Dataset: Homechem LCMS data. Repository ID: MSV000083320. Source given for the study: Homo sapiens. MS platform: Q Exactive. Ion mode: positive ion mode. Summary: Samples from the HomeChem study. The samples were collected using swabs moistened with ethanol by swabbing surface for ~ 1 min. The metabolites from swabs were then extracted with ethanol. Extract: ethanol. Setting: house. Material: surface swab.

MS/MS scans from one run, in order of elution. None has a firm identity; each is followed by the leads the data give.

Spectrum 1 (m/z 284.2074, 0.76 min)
STRONG (>15%): 89.060 [C4H9O2+] / 133.086 / 239.149 [C10H23O6+ (C2H7N lost)]. WEAK (<15%): 87.044 [C4H7O2+] / 106.087 / 137.060 [C8H9O2+] / 151.096 [C6H15O4+] / 153.024 / 177.113 / 179.071 / 192.103 / 195.122 [C8H19O5+ (C4H11NO lost)] / 206.118 / 210.089 / 224.128 / 234.112 / 238.085 / 238.142 / 266.106 / 266.139.
Assignment: Tentatively 3,6,9,12,15-Pentaoxaheptadecan-1-ol, CCOCCOCCOCCOCCOCCO (C12H26O6, [M+NH4]+). Likely class: Organooxygen compounds. (p = 0.53).
Candidates for C12H26O6 [M+NH4]+, with the chance of each: 3,6,9,12,15-Pentaoxaheptadecan-1-ol, CCOCCOCCOCCOCCOCCO: 0.53; not listed: 0.47

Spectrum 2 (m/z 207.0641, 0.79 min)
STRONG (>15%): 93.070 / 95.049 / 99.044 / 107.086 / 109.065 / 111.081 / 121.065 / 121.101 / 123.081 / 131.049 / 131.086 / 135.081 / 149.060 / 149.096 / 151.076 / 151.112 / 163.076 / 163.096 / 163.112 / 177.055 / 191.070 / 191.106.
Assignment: Small ions: 131.086 C10H11+, 121.065 C8H9O+, 111.081 C7H11O+, 109.065 C7H9O+, 107.086 C8H11+, 99.044 C5H7O2+, 95.049 C6H7O+, 93.070 C7H9+.

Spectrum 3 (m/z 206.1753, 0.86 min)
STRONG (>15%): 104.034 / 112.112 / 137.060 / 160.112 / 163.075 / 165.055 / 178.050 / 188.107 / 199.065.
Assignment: Ion C10H24NO3+, likely [M+H]+ of C10H23NO3; structure open.

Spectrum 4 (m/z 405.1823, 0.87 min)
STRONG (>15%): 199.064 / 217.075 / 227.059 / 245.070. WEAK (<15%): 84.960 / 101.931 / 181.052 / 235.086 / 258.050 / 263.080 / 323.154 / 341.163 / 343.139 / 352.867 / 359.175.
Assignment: Formula candidates: C21H26FN2O5+ 0.13.

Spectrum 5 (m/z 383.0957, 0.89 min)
STRONG (>15%): 185.042 [C6H10NaO5+] / 221.043 [C9H10NaO5+] / 383.095 [C15H20NaO10+ (precursor)]. WEAK (<15%): 77.976 / 129.035 / 163.037 [C7H8NaO3+] / 217.075 / 233.112 / 251.123 / 279.693.
Assignment: Likely COc1cc(C(=O)OC2OC(CO)C(O)C(O)C2O)cc(O)c1OC or a close isomer (C15H20O10, [M+Na]+). (p = 0.83).
Candidates for C15H20O10 [M+Na]+, with the chance of each: Glucosyringic acid, COc1cc(C(=O)O)cc(OC)c1OC1OC(CO)C(O)C(O)C1O: 0.09; Benzoic acid + 1O, 2MeO, O-Hex, COc1cc(C(=O)OC2OC(CO)C(O)C(O)C2O)cc(OC)c1O: 0.08; COc1cc(C(=O)OC2OC(CO)C(O)C(O)C2O)cc(O)c1OC: 0.04; not listed: 0.79

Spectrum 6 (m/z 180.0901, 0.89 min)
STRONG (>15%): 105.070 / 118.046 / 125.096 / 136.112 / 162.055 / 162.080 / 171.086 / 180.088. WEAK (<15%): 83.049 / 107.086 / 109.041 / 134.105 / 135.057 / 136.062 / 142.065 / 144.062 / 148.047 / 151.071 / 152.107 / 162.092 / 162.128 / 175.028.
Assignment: Precursor loses H2O to 162.080. Small ions: 107.086 C8H11+, 105.070 C8H9+.

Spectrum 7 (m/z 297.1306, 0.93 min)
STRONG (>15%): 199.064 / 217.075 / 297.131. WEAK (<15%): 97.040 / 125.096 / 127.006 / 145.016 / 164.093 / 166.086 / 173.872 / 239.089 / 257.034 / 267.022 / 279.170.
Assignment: Ion formula probably C13H22NaO6+. This ion alone may not settle the call.

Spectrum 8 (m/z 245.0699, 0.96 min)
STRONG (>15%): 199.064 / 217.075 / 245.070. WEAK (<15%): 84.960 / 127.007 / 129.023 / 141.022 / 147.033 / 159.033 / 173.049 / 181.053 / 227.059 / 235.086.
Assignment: Likely metal adduct ion. (p = 0.85)
